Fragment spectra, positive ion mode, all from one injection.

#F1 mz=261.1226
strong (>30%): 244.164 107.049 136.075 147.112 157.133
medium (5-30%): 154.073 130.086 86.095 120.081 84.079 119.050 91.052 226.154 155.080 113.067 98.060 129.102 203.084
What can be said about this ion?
The ion is C14H17N2O3+. Retention 2.2 min.
Assigned peaks: 84.079 C5H10N+ (C9H7NO3 lost); 86.095 C5H12N+ (C9H5NO3 lost); 98.060 C5H8NO+ (C9H9NO2 lost); 107.049 C7H7O+ (C7H10N2O2 lost); 120.081 C8H10N+ (C6H7NO3 lost); 129.102 C6H13N2O+ (C8H4O2 lost); 130.086 C6H12NO2+ (C8H5NO lost); 136.075 C8H10NO+ (C6H7NO2 lost); 155.080 C7H11N2O2+ (C7H6O lost)

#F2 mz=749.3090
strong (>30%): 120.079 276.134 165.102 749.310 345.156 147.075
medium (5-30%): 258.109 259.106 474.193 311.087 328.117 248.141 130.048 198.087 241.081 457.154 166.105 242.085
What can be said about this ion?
Ion formula probably C32H45N8O13+. Retention 1.8 min.
Chance of each structure for C32H44N8O13 [M+H]+: C=C(NC(=O)C(CCC(N)=O)NC(=O)C(N)Cc1ccccc1)C(=O)NC(CCC(=O)O)C(=O)NC(CCC(=O)O)C(=O)NC(CCC(N)=O)C(=O)O (in silico) 0.12; other 0.88
Assigned peaks: 120.079 C8H10N+; 130.048 C5H8NO3+; 165.102 C9H13N2O+; 198.087 C8H12N3O3+; 248.141 C18H18N+; 276.134 C14H18N3O3+; 749.310 precursor

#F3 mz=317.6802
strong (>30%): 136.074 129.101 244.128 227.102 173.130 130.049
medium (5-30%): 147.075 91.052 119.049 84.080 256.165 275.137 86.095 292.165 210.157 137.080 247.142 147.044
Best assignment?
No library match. No formula scored well. By mass alone: 86.095 C5H12N+, 84.080 C5H10N+. Possible markers: 86.095 (leucine or isoleucine immonium), 84.080 (lysine or pipecolate immonium). Retention 2.2 min.

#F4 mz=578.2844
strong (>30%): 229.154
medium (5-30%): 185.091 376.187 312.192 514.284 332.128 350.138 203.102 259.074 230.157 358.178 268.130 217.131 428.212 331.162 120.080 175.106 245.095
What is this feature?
Ion C24H44N5O9S+, likely [M+H]+ of C24H43N5O9S; structure open. Retention 2.3 min.
Assigned peaks: 120.080 C8H10N+; 175.106 C7H15N2O3+; 185.091 C8H13N2O3+; 203.102 C8H15N2O4+; 229.154 C11H21N2O3+; 332.128 C13H22N3O5S+; 350.138 C13H24N3O6S+

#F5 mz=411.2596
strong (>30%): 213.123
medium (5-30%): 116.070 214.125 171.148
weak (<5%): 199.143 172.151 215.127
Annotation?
[M+H]+ of C20H34N4O5; probably CC(C)C(N)C(=O)NC(C(=O)N1CCCC1C(=O)N1CCCC1C(=O)O)C(C)C or a near isomer. Retention 1.7 min.
Chance of each structure for C20H34N4O5 [M+H]+: CC(C)C(N)C(=O)NC(C(=O)N1CCCC1C(=O)N1CCCC1C(=O)O)C(C)C 0.78; other 0.22
Assigned peaks: 116.070 C5H10NO2+; 171.148 C9H19N2O+; 213.123 C10H17N2O3+ (C10H18N2O2 lost)

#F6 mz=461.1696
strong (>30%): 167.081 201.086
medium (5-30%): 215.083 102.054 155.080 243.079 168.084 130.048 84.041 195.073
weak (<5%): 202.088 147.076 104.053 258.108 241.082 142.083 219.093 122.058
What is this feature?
Ion formula probably C18H29N4O8S+. Retention 2.3 min.
Assigned peaks: 102.054 C4H8NO2+; 130.048 C5H8NO3+; 155.080 C7H11N2O2+; 167.081 C8H11N2O2+; 201.086 C8H13N2O4+

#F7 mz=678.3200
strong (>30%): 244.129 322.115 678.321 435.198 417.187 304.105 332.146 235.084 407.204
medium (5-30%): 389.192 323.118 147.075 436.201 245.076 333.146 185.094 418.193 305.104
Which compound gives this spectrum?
Ion formula probably C29H44N9O10+. Retention 1.8 min.
Assigned peaks: 147.075 C5H11N2O3+; 678.321 precursor

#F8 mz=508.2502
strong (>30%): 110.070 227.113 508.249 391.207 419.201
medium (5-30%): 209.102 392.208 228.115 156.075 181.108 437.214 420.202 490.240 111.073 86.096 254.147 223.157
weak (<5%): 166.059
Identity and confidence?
Ion C22H34N7O7+, likely [M+H]+ of C22H33N7O7; structure open. Retention 2.2 min.
Chance of each structure for C22H33N7O7 [M+H]+: CC(C)CC(NC(=O)CNC(=O)C1CCC(=O)N1)C(=O)NC(Cc1cnc[nH]1)C(=O)NC(C)C(=O)O (in silico) 0.12; CCC(C)C(NC(=O)CNC(=O)C1CCC(=O)N1)C(=O)NC(Cc1cnc[nH]1)C(=O)NC(C)C(=O)O (in silico) 0.07; other 0.81
Assigned peaks: 86.096 C5H12N+; 110.070 C5H8N3+; 156.075 C6H10N3O2+; 166.059 C7H8N3O2+; 181.108 C8H13N4O+; 391.207 C18H27N6O4+ (C4H7NO3 lost); 419.201 C19H27N6O5+ (C3H7NO2 lost); 437.214 C19H29N6O6+ (C3H5NO lost); 490.240 C22H32N7O6+ (H2O lost); 508.249 precursor

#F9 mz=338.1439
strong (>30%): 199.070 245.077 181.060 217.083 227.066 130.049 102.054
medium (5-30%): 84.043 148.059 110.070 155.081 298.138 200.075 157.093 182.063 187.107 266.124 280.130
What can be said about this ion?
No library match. No formula scored well. By mass alone: 130.049 C5H8NO3+, 102.054 C4H8NO2+. Retention 1.5 min.

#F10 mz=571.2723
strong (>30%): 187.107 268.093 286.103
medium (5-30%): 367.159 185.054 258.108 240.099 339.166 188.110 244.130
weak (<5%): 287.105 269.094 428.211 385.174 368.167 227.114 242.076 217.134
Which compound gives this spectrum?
Ion C24H39N6O10+, likely [M+H]+ of C24H38N6O10; structure open. Retention 2.0 min.
Assigned peaks: 185.054 C7H9N2O4+; 187.107 C8H15N2O3+; 258.108 C10H16N3O5+; 268.093 C11H14N3O5+

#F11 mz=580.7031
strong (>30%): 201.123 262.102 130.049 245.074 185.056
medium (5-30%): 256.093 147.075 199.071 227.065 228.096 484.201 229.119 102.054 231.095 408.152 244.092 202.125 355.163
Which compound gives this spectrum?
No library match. No formula scored well. By mass alone: 147.075 C5H11N2O3+, 130.049 C5H8NO3+, 102.054 C4H8NO2+. Retention 1.9 min.

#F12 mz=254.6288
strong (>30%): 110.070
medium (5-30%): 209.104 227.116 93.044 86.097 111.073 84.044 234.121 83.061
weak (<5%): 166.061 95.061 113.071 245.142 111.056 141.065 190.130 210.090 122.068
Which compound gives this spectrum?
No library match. No formula scored well. Retention 2.3 min.

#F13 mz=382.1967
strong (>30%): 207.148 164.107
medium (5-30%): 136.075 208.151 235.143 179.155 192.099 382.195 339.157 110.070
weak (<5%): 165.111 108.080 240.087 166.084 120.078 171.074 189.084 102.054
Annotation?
Ion formula probably C18H28N3O6+. Retention 1.6 min.
Assigned peaks: 108.080 C7H10N+; 110.070 C5H8N3+; 136.075 C8H10NO+; 164.107 C10H14NO+; 179.155 C11H19N2+; 207.148 C12H19N2O+ (C6H9NO5 lost); 235.143 C13H19N2O2+ (C5H9NO4 lost); 240.087 C11H14NO5+ (C7H14N2O lost); 382.195 precursor

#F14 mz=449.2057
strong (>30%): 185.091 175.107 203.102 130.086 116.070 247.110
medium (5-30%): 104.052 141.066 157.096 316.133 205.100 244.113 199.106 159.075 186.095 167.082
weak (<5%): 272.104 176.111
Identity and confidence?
[M+H]+ of C18H32N4O7S; a weak lead is CSCCC(NC(=O)C(NC(=O)C(N)C(C)O)C(C)O)C(=O)N1CCCC1C(=O)O or something close to it. Retention 1.9 min.
Chance of each structure for C18H32N4O7S [M+H]+: CSCCC(NC(=O)C(NC(=O)C(N)C(C)O)C(C)O)C(=O)N1CCCC1C(=O)O 0.60; other 0.40
Assigned peaks: 104.052 C4H10NS+; 116.070 C5H10NO2+; 130.086 C6H12NO2+; 141.066 C6H9N2O2+; 157.096 C7H13N2O2+; 159.075 C6H11N2O3+; 175.107 C7H15N2O3+; 185.091 C8H13N2O3+; 199.106 C9H15N2O3+; 203.102 C8H15N2O4+; 247.110 C10H19N2O3S+; 272.104 C11H18N3O3S+ (C7H15NO4 lost)

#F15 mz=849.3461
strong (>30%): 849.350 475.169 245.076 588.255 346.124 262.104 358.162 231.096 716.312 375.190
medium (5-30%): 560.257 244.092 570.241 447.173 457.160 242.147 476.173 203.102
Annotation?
Ion formula probably C33H53N8O18+. Retention 2.0 min.

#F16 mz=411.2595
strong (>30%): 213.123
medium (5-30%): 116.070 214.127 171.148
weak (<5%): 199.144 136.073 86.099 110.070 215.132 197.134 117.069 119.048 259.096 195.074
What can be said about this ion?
[M+H]+ of C20H34N4O5; probably CC(C)C(N)C(=O)NC(C(=O)N1CCCC1C(=O)N1CCCC1C(=O)O)C(C)C or a near isomer. Retention 2.3 min.
Chance of each structure for C20H34N4O5 [M+H]+: CC(C)C(N)C(=O)NC(C(=O)N1CCCC1C(=O)N1CCCC1C(=O)O)C(C)C 0.78; other 0.22
Assigned peaks: 116.070 C5H10NO2+; 171.148 C9H19N2O+; 213.123 C10H17N2O3+ (C10H18N2O2 lost)

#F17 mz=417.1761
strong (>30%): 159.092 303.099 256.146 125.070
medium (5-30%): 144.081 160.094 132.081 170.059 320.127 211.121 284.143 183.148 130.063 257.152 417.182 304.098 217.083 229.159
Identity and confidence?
[M+H]+ of C20H24N4O6; probably O=C(O)CC(NC(=O)C(Cc1c[nH]c2ccccc12)NC(=O)C1CCCN1)C(=O)O or a near isomer. Retention 2.0 min.
Chance of each structure for C20H24N4O6 [M+H]+: O=C(O)CC(NC(=O)C(Cc1c[nH]c2ccccc12)NC(=O)C1CCCN1)C(=O)O 0.74; other 0.26
Assigned peaks: 125.070 C6H9N2O+; 130.063 C9H8N+; 132.081 C9H10N+; 144.081 C10H10N+; 159.092 C10H11N2+; 170.059 C11H8NO+; 183.148 C10H19N2O+; 211.121 C14H15N2+; 229.159 C16H21O+ (C4H4N4O5 lost)

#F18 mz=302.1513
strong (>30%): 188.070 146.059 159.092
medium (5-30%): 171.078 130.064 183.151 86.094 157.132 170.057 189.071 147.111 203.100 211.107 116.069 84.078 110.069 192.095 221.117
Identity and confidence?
Ion formula probably C16H20N3O3+. This scan alone may not settle the call. Retention 2.3 min.
Chance of each structure for C16H19N3O3 [M+H]+: prolyltryptophan, O=C(O)C(Cc1c[nH]c2ccccc12)NC(=O)C1CCCN1 0.13; other 0.87
Assigned peaks: 116.069 C5H10NO2+ (C11H10N2O lost); 130.064 C9H8N+ (C7H12N2O3 lost); 146.059 C9H8NO+ (C7H12N2O2 lost); 147.111 C6H15N2O2+ (C10H5NO lost); 159.092 C10H11N2+ (C6H9NO3 lost); 188.070 C11H10NO2+ (C5H10N2O lost); 211.107 C10H15N2O3+ (C6H5N lost); 221.117 C13H17O3+ (C3H3N3 lost)

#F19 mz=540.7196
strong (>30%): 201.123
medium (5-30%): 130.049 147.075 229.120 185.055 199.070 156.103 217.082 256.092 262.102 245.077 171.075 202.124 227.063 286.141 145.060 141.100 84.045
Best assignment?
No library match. No formula scored well. By mass alone: 130.049 C5H8NO3+, 84.045 C4H6NO+. Retention 1.5 min.

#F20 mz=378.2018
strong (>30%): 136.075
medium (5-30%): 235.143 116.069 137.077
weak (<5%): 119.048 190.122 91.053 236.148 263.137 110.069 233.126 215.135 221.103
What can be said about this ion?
[M+H]+ of C19H27N3O5; probably Tyr-Val-Pro, CC(C)C(NC(=O)C(N)Cc1ccc(O)cc1)C(=O)N1CCCC1C(=O)O or a near isomer. Retention 1.9 min.
Chance of each structure for C19H27N3O5 [M+H]+: Tyr-Val-Pro, CC(C)C(NC(=O)C(N)Cc1ccc(O)cc1)C(=O)N1CCCC1C(=O)O 0.79; other 0.21
Assigned peaks: 116.069 C5H10NO2+; 119.048 C8H7O+; 136.075 C8H10NO+; 235.143 C13H19N2O2+ (C6H9NO3 lost)

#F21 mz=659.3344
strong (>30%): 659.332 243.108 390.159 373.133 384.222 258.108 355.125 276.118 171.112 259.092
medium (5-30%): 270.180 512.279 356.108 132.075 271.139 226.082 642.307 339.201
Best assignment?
Ion C27H47N8O11+, likely [M+H]+ of C27H46N8O11; structure open. Retention 1.9 min.
Chance of each structure for C27H46N8O11 [M+H]+: CCC(C)C(N)C(=O)NCC(=O)NC(C(=O)NC(CC(N)=O)C(=O)NC(CCC(N)=O)C(=O)NC(CCC(=O)O)C(=O)O)C(C)C (in silico) 0.16; other 0.84
Assigned peaks: 132.075 C4H10N3O2+; 171.112 C8H15N2O2+; 270.180 C13H24N3O3+; 373.133 C14H21N4O8+; 642.307 C27H44N7O11+ (NH3 lost); 659.332 precursor

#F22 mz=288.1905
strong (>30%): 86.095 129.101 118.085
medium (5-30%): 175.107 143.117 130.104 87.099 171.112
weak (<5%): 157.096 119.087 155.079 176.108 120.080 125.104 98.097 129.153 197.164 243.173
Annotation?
[M+H]+ of C13H25N3O4; a weak lead is Ile-Gly-Val, CCC(C)C(N)C(=O)NCC(=O)NC(C(=O)O)C(C)C or something close to it. Retention 2.2 min.
Chance of each structure for C13H25N3O4 [M+H]+: Ile-Gly-Val, CCC(C)C(N)C(=O)NCC(=O)NC(C(=O)O)C(C)C 0.54; Leu-Gly-Val, CC(C)CC(N)C(=O)NCC(=O)NC(C(=O)O)C(C)C 0.06; other 0.40
Assigned peaks: 86.095 C5H12N+; 118.085 C5H12NO2+ (C8H14N2O2 lost); 129.101 C6H13N2O+ (C7H13NO3 lost); 143.117 C7H15N2O+ (C6H11NO3 lost); 157.096 C7H13N2O2+ (C6H13NO2 lost); 171.112 C8H15N2O2+ (C5H11NO2 lost); 175.107 C7H15N2O3+ (C6H11NO lost)

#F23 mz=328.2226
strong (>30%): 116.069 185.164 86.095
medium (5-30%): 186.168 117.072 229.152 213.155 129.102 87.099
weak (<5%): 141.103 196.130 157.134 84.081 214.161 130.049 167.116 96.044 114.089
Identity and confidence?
[M+H]+ of C16H29N3O4; a weak lead is Leu-Val-Pro, CC(C)CC(N)C(=O)NC(C(=O)N1CCCC1C(=O)O)C(C)C or something close to it. Retention 2.0 min.
Chance of each structure for C16H29N3O4 [M+H]+: Ile-Val-Pro, CCC(C)C(N)C(=O)NC(C(=O)N1CCCC1C(=O)O)C(C)C 0.10; Val-Ile-Pro, CCC(C)C(NC(=O)C(N)C(C)C)C(=O)N1CCCC1C(=O)O 0.08; Leu-Val-Pro, CC(C)CC(N)C(=O)NC(C(=O)N1CCCC1C(=O)O)C(C)C 0.06; Val-Leu-Pro, CC(C)CC(NC(=O)C(N)C(C)C)C(=O)N1CCCC1C(=O)O 0.04; other 0.72
Assigned peaks: 86.095 C5H12N+; 116.069 C5H10NO2+; 129.102 C6H13N2O+ (C10H17NO3 lost); 185.164 C10H21N2O+ (C6H9NO3 lost); 229.152 C11H21N2O3+ (C5H9NO lost)

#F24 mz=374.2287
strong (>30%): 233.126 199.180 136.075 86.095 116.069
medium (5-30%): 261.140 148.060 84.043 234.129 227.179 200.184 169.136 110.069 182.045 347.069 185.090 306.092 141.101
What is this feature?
Ion C17H32N3O6+, likely [M+H]+ of C17H31N3O6; structure open. This scan alone may not settle the call. Retention 1.6 min.
Chance of each structure for C17H31N3O6 [M+H]+: Leu-Leu-Glu, CC(C)CC(N)C(=O)NC(CC(C)C)C(=O)NC(CCC(=O)O)C(=O)O 0.16; Ile-Ile-Glu, CCC(C)C(N)C(=O)NC(C(=O)NC(CCC(=O)O)C(=O)O)C(C)CC 0.09; Leu-Ile-Glu, CCC(C)C(NC(=O)C(N)CC(C)C)C(=O)NC(CCC(=O)O)C(=O)O 0.06; Ile-Leu-Glu, CCC(C)C(N)C(=O)NC(CC(C)C)C(=O)NC(CCC(=O)O)C(=O)O 0.06; other 0.63
Assigned peaks: 84.043 C4H6NO+; 86.095 C5H12N+; 116.069 C5H10NO2+; 136.075 C8H10NO+; 141.101 C7H13N2O+; 148.060 C5H10NO4+; 182.045 C8H8NO4+ (C9H24N2O2 lost); 185.090 C8H13N2O3+ (C9H19NO3 lost); 199.180 C11H23N2O+ (C6H9NO5 lost)

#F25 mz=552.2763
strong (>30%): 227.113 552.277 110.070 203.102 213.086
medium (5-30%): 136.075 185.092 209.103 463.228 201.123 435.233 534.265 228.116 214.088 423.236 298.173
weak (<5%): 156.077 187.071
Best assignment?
Ion C24H38N7O8+, likely [M+H]+ of C24H37N7O8; structure open. Retention 1.6 min.
Assigned peaks: 110.070 C5H8N3+; 136.075 C8H10NO+; 156.077 C6H10N3O2+; 185.092 C8H13N2O3+; 201.123 C9H17N2O3+; 209.103 C9H13N4O2+; 435.233 C20H31N6O5+ (C4H7NO3 lost); 463.228 C21H31N6O6+ (C3H7NO2 lost); 534.265 C24H36N7O7+ (H2O lost); 552.277 precursor

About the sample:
Source: Staphylococcus aureus
Mass spectrometer: impact
Sample: time: 3.0 h; medium: CA-MHB; method: positive polarity, MS2; strain: LAC
Dataset: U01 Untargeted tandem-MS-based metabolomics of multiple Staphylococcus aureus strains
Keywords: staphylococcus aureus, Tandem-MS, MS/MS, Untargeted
